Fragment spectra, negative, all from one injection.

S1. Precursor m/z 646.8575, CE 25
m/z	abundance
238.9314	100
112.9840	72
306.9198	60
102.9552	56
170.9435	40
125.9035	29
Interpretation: Likely inorganic or metal-containing ion. Estimated probability 0.80. RT = 15.4 min

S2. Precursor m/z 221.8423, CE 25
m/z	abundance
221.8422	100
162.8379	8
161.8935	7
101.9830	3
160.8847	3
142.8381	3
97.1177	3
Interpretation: Likely inorganic or metal-containing ion. Estimated probability 0.80. RT = 15.4 min

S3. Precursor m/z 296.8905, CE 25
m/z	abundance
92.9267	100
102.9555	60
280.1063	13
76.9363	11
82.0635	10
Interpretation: Likely inorganic or metal-containing ion. Estimated probability 0.65. RT = 15.4 min

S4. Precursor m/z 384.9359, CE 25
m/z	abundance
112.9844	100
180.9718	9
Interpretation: Likely inorganic or metal-containing ion. Estimated probability 0.65. RT = 15.4 min

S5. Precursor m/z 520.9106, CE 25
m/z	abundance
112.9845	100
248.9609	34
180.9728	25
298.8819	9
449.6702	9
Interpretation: Likely inorganic or metal-containing ion. Estimated probability 0.80. RT = 15.4 min

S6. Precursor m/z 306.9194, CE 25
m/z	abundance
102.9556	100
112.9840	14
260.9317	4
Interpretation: Likely inorganic or metal-containing ion. Estimated probability 0.80. RT = 15.4 min

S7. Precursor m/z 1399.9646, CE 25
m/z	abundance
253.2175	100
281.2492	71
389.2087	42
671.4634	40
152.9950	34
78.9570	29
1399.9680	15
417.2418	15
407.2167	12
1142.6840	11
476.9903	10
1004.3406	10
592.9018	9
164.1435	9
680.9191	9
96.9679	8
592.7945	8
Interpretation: Ion formula probably C77H141O17P2-. A better scan would help confirm this. Estimated probability 0.69. RT = 15.4 min.
Fragment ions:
  152.9950 C3H6O5P-
  253.2175 C16H29O2-
  281.2492 C18H33O2-
  389.2087 C19H34O6P-
  417.2418 C21H38O6P-
  1399.9680 precursor

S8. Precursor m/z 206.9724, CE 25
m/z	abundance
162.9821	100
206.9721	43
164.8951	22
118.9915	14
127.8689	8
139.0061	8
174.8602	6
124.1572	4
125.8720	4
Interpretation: Likely inorganic or metal-containing ion. Estimated probability 0.80. RT = 15.4 min

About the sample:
Organism or sample type: Homo sapiens
Mass spectrometer: Thermo Q Exactive Orbitrap
Material: renal cancer cells
Strain: RCC4
Extract: methanol-chloroform lipid extraction
Medium: DMEM with 10% fetal bovine serum
Method: negative ion mode
Genotype: STBD1 knockdown (shSTBD1)
Study: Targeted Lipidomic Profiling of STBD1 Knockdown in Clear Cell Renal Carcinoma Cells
